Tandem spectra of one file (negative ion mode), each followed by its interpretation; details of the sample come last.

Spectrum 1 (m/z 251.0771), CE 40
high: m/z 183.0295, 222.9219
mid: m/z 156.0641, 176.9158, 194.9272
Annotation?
Best ion formula, uncertain: C9H15O8-. A better scan would help confirm this. The spectrum may be mixed. It comes off at 3.0 min.

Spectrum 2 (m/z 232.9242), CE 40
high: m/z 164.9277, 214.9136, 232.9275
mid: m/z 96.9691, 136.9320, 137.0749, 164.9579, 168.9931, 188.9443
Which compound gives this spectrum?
Likely inorganic or metal-containing ion. The spectrum may be mixed. It comes off at 3.0 min.

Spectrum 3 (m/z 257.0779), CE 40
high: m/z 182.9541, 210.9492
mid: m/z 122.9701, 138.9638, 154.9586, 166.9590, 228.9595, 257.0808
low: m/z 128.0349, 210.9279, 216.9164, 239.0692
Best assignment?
Likely inorganic or metal-containing ion. The spectrum may be mixed. It comes off at 3.0 min.

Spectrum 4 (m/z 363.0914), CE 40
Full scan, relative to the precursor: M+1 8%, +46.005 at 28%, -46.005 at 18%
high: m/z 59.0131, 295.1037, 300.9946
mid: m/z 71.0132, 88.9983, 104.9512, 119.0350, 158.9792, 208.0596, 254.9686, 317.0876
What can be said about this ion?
Best ion formula, uncertain: C12H20NaO11-. This ion alone may not settle the call. It comes off at 3.0 min.

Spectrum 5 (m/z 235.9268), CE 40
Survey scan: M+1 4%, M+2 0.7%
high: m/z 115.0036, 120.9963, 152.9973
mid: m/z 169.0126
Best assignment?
Likely inorganic or metal-containing ion. A better scan would help confirm this. It comes off at 3.0 min.

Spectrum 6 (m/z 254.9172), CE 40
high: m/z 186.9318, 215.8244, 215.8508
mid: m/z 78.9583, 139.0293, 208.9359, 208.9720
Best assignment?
Likely inorganic or metal-containing ion. The spectrum may be mixed. It comes off at 3.0 min.

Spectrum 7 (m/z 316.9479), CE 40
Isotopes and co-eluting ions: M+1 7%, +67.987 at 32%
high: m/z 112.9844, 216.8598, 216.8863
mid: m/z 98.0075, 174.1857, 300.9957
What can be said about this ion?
Likely inorganic or metal-containing ion. It comes off at 3.0 min.

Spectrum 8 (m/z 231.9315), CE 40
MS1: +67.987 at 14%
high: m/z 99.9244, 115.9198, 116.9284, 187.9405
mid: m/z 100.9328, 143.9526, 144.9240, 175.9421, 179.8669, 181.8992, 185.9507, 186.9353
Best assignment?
Likely inorganic or metal-containing ion. It comes off at 3.0 min.

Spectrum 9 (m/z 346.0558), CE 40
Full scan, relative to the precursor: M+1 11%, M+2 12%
high: m/z 78.9578 [O3P-], 300.9996, 346.0597
mid: m/z 64.0894, 69.0516, 96.9691 [H2O4P-], 300.9668
What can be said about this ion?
[M-H]- of C10H14N5O7P; a weak lead is adenosine 5'-monophosphate, Nc1ncnc2c1ncn2C1OC(COP(=O)(O)O)C(O)C1O or something close to it. A better scan would help confirm this. It comes off at 3.0 min.
Structure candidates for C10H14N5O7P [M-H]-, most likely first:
  26% adenosine 5'-monophosphate, Nc1ncnc2c1ncn2C1OC(COP(=O)(O)O)C(O)C1O
  12% 2'-Deoxyguanosine 5'-monophosphate, Nc1nc(O)c2ncn(C3CC(O)C(COP(=O)(O)O)O3)c2n1
  5% 3'-AMP, Nc1ncnc2c1ncn2C1OC(CO)C(OP(=O)(O)O)C1O
  4% Alpha-adenosine monophosphate, Nc1ncnc2ncn(C3OC(COP(=O)(O)O)C(O)C3O)c12
  4% N=c1ncn(C2OC(COP(=O)(O)O)C(O)C2O)c2nc[nH]c12
  49% not listed

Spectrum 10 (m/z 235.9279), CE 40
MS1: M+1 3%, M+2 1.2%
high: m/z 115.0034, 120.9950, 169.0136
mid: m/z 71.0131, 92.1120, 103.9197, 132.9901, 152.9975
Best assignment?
No annotation. It comes off at 3.0 min.

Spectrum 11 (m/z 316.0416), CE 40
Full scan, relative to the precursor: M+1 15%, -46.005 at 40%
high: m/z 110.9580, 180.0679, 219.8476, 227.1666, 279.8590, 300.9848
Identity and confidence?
Likely inorganic or metal-containing ion. It comes off at 3.0 min.

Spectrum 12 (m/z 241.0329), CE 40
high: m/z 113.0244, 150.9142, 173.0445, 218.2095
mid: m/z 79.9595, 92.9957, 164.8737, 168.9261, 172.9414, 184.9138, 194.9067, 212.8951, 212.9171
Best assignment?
Likely inorganic or metal-containing ion. The spectrum may be mixed. It comes off at 3.0 min.

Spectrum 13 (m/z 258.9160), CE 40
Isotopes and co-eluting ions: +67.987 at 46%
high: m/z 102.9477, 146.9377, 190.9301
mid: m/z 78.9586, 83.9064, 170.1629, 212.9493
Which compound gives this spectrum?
Likely inorganic or metal-containing ion. It comes off at 3.0 min.

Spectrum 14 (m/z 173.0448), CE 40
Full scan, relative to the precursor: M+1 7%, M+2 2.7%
high: m/z 113.0233 [C5H5O3- (C2H4O2 lost)], 154.9466, 173.0448 [C7H9O5- precursor]
mid: m/z 67.0541 [C5H7-], 75.0075 [C2H3O3- (C5H6O2 lost)], 111.0453 [C6H7O2- (CH2O3 lost)], 116.9464, 128.8770, 129.0546 [C6H9O3- (CO2 lost)]
low: m/z 59.0128, 69.0338 [C4H5O-], 73.0289, 85.0284 [C4H5O2- (C3H4O3 lost)], 99.0451 [C5H7O2- (C2H2O3 lost)], 100.9528, 104.9957, 111.0084, 111.0815, 128.9480, 131.0824, 132.9907, 144.9433
Annotation?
Best ion formula, uncertain: C7H9O5-. It comes off at 3.0 min.

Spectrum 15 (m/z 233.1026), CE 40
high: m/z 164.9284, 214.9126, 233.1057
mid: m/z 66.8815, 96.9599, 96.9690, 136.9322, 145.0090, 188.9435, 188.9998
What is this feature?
Likely inorganic or metal-containing ion. A better scan would help confirm this. The spectrum may be mixed. It comes off at 3.0 min.

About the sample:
Organism: Triticum aestivum
Instrument: Thermo Q Exactive HF-X Orbitrap
Method: negative polarity, C18
Extract: 80% methanol
Material: grain
Strain: Zhengmai 7698
This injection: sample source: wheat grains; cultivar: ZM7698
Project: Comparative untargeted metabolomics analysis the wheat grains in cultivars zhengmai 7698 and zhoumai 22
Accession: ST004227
